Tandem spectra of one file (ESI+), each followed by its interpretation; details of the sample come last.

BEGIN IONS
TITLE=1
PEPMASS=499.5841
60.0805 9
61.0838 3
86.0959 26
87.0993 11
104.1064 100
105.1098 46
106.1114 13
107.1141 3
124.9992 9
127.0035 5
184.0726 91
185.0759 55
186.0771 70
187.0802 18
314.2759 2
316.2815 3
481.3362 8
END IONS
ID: Small ions: 104.1064 C5H14NO+, 86.0959 C5H12N+, 60.0805 C3H10N+. Often a marker: 104.1064 (choline); isomers are possible. No confident formula. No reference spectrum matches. RT = 13.3 min

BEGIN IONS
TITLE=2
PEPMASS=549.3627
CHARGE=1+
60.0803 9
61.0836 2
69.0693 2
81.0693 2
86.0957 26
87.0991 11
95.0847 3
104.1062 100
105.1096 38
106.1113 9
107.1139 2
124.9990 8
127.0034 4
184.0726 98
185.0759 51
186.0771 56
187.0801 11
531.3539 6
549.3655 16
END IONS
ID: Small ions: 104.1062 C5H14NO+, 86.0957 C5H12N+, 60.0803 C3H10N+. Often a marker: 104.1062 (choline); isomers are possible. Ranked ion formulas (unconfirmed): C29H49N4O6+ (66% of fragment height). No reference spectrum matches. RT = 13.2 min

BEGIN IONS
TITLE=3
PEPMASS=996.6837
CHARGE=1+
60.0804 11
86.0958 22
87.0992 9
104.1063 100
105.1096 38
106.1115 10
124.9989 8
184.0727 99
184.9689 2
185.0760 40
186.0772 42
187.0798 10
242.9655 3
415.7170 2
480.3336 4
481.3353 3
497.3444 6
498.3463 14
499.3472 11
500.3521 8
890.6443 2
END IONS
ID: Small ions: 104.1063 C5H14NO+, 86.0958 C5H12N+, 60.0804 C3H10N+. Often a marker: 104.1063 (choline); isomers are possible. No confident formula. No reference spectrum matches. RT = 13.3 min

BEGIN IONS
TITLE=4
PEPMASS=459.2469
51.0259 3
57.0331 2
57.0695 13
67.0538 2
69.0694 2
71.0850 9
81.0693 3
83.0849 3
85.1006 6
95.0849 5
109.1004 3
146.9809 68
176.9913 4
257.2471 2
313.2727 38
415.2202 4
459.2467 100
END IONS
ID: Best ion formula, uncertain: C21H41NaO7P+. Estimated probability 0.59. RT = 13.3 min.
Possible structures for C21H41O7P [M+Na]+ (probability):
- CCCCCCCCCCCCCCCC(=O)OCC(O)COP1(=O)OCCO1 (in silico), p=0.12
- not listed, p=0.88
Peaks:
- 459.2467 precursor
- 176.9913 C3H7NaO5P+
- 146.9809 C2H5NaO4P+
- 109.1004 C8H13+
- 95.0849 C7H11+
- 85.1006 C6H13+
- 83.0849 C6H11+
- 81.0693 C6H9+
- 71.0850 C5H11+
- 57.0695 C4H9+

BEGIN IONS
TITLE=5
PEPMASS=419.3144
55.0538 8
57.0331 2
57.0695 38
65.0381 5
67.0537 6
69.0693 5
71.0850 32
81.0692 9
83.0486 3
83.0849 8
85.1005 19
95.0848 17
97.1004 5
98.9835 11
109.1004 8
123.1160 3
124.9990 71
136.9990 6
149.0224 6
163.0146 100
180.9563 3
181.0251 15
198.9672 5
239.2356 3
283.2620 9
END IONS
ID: Composition C26H43O4+; not identified further. This scan alone may not settle the call. Some main peaks are unassigned, so the spectrum may be mixed. RT = 13.3 min

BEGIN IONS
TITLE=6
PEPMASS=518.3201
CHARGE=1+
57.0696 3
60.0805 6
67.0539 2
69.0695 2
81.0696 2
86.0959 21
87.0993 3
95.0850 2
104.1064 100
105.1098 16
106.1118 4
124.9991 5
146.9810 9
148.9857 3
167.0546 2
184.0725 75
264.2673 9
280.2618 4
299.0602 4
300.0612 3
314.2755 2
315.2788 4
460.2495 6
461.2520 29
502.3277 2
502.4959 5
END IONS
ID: Likely the lipid LPC 16:0 (C24H50NO7P, [M+Na]+). This scan alone may not settle the call. Estimated probability 0.79. RT = 13.3 min.
Peaks:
- 264.2673 C18H34N+
- 146.9810 C2H5NaO4P+
- 104.1064 C5H14NO+
- 86.0959 C5H12N+
- 60.0805 C3H10N+

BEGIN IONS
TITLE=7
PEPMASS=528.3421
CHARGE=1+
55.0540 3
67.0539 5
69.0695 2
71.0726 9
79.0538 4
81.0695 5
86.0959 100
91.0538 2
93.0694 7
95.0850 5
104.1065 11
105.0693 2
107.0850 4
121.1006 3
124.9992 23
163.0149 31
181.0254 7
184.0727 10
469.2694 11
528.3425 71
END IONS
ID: Best ion formula, uncertain: C28H51NO6P+. Estimated probability 0.85. RT = 13.2 min.
Peaks:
- 528.3425 precursor
- 469.2694 C25H42O6P+ (C3H9N lost)
- 184.0727 C5H15NO4P+
- 181.0254 C5H10O5P+
- 163.0149 C5H8O4P+
- 124.9992 C2H6O4P+
- 104.1065 C5H14NO+
- 95.0850 C7H11+
- 93.0694 C7H9+
- 86.0959 C5H12N+
- 81.0695 C6H9+
- 79.0538 C6H7+
- 67.0539 C5H7+

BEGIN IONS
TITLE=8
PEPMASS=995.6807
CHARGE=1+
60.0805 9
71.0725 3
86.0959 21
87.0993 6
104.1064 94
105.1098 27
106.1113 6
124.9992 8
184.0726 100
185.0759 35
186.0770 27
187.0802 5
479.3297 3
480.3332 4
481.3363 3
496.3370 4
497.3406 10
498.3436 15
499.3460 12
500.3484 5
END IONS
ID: Small ions: 104.1064 C5H14NO+, 86.0959 C5H12N+, 60.0805 C3H10N+. Often a marker: 104.1064 (choline); isomers are possible. No confident formula. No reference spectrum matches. RT = 13.2 min

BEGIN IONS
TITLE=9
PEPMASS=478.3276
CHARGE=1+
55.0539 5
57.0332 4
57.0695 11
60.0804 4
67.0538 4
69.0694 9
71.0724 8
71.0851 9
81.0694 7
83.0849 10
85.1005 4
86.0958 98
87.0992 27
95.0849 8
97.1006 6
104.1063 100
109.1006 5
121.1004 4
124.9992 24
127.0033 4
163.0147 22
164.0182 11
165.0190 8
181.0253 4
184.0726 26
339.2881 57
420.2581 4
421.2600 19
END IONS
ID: Ion C24H49NO6P+, likely [M+H]+ of C24H48NO6P; structure open. Class: Glycerophospholipids. Estimated probability 0.85. RT = 13.2 min.
Peaks:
- 184.0726 C5H15NO4P+
- 163.0147 C5H8O4P+
- 124.9992 C2H6O4P+
- 109.1006 C8H13+
- 104.1063 C5H14NO+
- 97.1006 C7H13+
- 95.0849 C7H11+
- 86.0958 C5H12N+
- 85.1005 C6H13+
- 83.0849 C6H11+
- 81.0694 C6H9+
- 71.0851 C5H11+
- 69.0694 C5H9+
- 67.0538 C5H7+
- 60.0804 C3H10N+
- 57.0695 C4H9+
- 57.0332 C3H5O+
- 55.0539 C4H7+

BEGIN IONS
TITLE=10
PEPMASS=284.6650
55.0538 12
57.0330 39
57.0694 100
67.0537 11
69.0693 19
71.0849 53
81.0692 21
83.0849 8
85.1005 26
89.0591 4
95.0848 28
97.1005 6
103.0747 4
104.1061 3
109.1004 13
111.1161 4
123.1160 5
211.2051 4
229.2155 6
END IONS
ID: Small ions: 83.0849 C6H11+, 81.0692 C6H9+, 71.0849 C5H11+, 69.0693 C5H9+, 67.0537 C5H7+, 57.0694 C4H9+, 57.0330 C3H5O+, 55.0538 C4H7+. No confident formula. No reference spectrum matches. RT = 13.2 min

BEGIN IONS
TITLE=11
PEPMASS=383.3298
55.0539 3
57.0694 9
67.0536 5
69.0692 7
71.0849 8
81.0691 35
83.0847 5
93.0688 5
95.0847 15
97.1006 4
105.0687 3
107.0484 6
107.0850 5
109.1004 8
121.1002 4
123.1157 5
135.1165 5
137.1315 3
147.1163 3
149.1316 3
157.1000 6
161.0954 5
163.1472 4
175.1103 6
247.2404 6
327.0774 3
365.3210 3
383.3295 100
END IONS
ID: Tentatively 3,5-cholestadien-7-one, CC(C)CCCC(C)C1CCC2C3C(=O)C=C4C=CCCC4(C)C3CCC12C or a related isomer (C27H42O, [M+H]+). Estimated probability 0.51. RT = 13.2 min.
Possible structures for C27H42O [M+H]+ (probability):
- 3,5-cholestadien-7-one, CC(C)CCCC(C)C1CCC2C3C(=O)C=C4C=CCCC4(C)C3CCC12C, p=0.41
- CC(C)CCCC(C)C1CCC2C3=CC=C4CC(=O)CCC4(C)C3CCC21C, p=0.20
- CC(C)CCCC(C)C1CCC2C3=CC(=O)C4CC=CCC4(C)C3CCC21C, p=0.06
- not listed, p=0.33
Peaks:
- 383.3295 precursor
- 247.2404 C18H31+
- 175.1103 C12H15O+
- 163.1472 C12H19+
- 161.0954 C11H13O+
- 157.1000 C12H13+
- 149.1316 C11H17+
- 147.1163 C11H15+
- 137.1315 C10H17+
- 135.1165 C10H15+
- 123.1157 C9H15+
- 121.1002 C9H13+
- 109.1004 C8H13+
- 107.0850 C8H11+
- 107.0484 C7H7O+
- 105.0687 C8H9+
- 97.1006 C7H13+
- 95.0847 C7H11+
- 93.0688 C7H9+
- 83.0847 C6H11+
- 81.0691 C6H9+
- 71.0849 C5H11+
- 69.0692 C5H9+
- 67.0536 C5H7+
- 57.0694 C4H9+
- 55.0539 C4H7+

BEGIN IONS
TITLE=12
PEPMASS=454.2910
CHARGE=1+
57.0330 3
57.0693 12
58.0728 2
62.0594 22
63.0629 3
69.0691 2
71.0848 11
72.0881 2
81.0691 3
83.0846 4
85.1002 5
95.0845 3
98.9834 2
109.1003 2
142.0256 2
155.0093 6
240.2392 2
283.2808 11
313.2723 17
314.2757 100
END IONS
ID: Composition C21H45NO7P+; not identified further. RT = 13.3 min

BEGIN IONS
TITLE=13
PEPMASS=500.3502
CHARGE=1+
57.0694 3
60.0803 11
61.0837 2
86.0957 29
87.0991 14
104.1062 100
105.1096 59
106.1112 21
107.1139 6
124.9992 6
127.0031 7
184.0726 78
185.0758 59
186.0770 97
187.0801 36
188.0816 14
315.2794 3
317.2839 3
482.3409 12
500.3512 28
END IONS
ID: Small ions: 104.1062 C5H14NO+, 86.0957 C5H12N+, 60.0803 C3H10N+. Often a marker: 104.1062 (choline); isomers are possible. No confident formula. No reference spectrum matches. RT = 13.3 min

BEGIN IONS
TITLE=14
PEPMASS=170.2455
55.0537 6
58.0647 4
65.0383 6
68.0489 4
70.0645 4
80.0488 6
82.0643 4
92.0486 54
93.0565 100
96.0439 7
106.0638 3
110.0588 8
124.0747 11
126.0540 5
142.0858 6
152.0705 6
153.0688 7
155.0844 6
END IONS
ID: No confident formula. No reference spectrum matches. RT = 13.3 min

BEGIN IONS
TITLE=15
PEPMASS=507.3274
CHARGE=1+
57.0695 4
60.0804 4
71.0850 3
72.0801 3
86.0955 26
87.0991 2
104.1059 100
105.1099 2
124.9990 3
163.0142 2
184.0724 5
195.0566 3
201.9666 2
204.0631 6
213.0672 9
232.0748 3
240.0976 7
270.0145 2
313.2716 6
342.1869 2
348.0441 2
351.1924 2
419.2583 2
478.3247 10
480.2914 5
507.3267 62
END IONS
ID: Small ions: 104.1059 C5H14NO+, 86.0955 C5H12N+. Often a marker: 104.1059 (choline); isomers are possible. No confident formula. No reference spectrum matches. RT = 13.2 min

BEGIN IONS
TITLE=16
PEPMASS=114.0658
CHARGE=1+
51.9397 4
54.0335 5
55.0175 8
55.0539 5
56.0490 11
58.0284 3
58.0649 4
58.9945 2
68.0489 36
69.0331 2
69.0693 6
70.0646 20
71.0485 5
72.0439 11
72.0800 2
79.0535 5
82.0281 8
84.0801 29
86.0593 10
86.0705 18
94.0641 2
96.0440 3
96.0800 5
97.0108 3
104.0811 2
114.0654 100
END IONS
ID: Ion C4H8N3O+, likely [M+H]+ of C4H7N3O; structure open. RT = 13.2 min

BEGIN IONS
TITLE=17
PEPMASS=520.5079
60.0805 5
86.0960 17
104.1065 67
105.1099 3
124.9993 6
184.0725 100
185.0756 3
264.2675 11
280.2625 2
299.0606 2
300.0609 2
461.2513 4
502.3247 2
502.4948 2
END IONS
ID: Small ions: 104.1065 C5H14NO+, 86.0960 C5H12N+. Often a marker: 104.1065 (choline); isomers are possible. No confident formula. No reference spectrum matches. RT = 13.3 min

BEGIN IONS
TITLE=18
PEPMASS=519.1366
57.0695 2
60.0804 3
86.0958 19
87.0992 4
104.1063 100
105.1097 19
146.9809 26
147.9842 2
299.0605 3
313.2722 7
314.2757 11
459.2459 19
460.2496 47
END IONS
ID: Likely metal adduct ion. This scan alone may not settle the call. Estimated probability 0.95. RT = 13.2 min

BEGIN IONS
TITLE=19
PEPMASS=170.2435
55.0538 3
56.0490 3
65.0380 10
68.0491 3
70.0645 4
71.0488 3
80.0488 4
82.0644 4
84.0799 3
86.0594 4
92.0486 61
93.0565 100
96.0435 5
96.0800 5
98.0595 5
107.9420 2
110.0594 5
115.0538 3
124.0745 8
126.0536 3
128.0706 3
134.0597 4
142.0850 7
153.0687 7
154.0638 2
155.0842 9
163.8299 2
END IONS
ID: No confident formula. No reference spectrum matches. RT = 13.3 min

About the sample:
Source: Homo sapiens
MS platform: Orbitrap Fusion Lumos
Preparation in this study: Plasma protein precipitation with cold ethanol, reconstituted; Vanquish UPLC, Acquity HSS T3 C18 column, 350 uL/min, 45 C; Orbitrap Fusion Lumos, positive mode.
Extract: cold ethanol protein precipitation
Method: C18 HSS T3, positive mode
Group: suite 2 material C
Material: plasma (NIST RM 8231 suite)
Dataset: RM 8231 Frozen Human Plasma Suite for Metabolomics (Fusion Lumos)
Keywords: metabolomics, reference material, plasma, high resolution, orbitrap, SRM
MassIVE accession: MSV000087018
